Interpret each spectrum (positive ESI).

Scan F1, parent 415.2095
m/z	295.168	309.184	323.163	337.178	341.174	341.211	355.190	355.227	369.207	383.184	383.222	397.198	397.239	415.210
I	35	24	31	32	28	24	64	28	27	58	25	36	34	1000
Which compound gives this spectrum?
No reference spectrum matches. No confident formula. Losses from the precursor: H2O to 397.198, CH4O to 383.184. Eluted at 9.0 min.

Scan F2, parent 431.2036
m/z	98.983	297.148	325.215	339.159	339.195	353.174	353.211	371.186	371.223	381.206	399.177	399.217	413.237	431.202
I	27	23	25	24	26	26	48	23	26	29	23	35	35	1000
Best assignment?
Tentative composition C22H32NaO7+. Eluted at 9.1 min.

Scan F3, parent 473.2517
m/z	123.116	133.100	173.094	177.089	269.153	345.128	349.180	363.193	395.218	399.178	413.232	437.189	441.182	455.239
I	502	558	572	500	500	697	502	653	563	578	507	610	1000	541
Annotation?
Tentative composition C27H37O7+. Eluted at 9.1 min.
Peak formulas, by exact mass: 123.116 C9H15+; 133.100 C10H13+; 269.153 C18H21O2+; 363.193 C24H27O3+; 399.178 C23H27O6+ (C4H10O lost); 413.232 C25H33O5+ (C2H4O2 lost)

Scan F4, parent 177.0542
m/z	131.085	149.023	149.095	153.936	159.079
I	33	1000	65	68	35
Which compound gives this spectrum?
[M+H-H2O]+ of C10H10O4; a weak lead is Monoethyl phthalate, CCOC(=O)c1ccccc1C(=O)O or something close to it. Eluted at 9.1 min.
Peak formulas, by exact mass: 149.023 C8H5O3+ (C2H4 lost)
Structure candidates for C10H10O4 [M+H-H2O]+, most likely first: 0.28 Monoethyl phthalate, CCOC(=O)c1ccccc1C(=O)O; 0.72 something else

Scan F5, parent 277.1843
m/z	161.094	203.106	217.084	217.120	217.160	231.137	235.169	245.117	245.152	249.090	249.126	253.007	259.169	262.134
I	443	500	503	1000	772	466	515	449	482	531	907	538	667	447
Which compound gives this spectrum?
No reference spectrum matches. No confident formula. Eluted at 9.2 min.

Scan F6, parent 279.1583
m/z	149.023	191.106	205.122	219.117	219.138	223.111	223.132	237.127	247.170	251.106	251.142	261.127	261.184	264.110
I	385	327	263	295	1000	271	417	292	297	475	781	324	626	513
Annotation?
Composition C16H23O4+; not identified further. Eluted at 9.2 min.

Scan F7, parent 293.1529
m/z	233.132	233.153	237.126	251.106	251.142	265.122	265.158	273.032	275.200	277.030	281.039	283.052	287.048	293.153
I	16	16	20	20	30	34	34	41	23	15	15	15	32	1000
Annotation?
Tentative composition C20H21O2+. Eluted at 9.3 min.

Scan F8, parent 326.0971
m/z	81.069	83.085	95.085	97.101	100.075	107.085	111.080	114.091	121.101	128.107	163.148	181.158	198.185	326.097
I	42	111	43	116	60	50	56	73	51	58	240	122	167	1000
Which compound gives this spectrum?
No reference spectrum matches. No confident formula. By mass alone: 128.107 C7H14NO+, 121.101 C9H13+, 114.091 C6H12NO+, 111.080 C7H11O+, 107.085 C8H11+, 100.075 C5H10NO+, 97.101 C7H13+, 95.085 C7H11+, 83.085 C6H11+, 81.069 C6H9+. Eluted at 9.3 min.

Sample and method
Source given for the study: environmental samples
MS platform: Q Exactive
Run details: setting: Eastern Tropical North Pacific, deep water (>500 m); material: deep seawater dissolved organic matter
Project: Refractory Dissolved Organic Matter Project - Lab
Keywords: dissolved organic matter
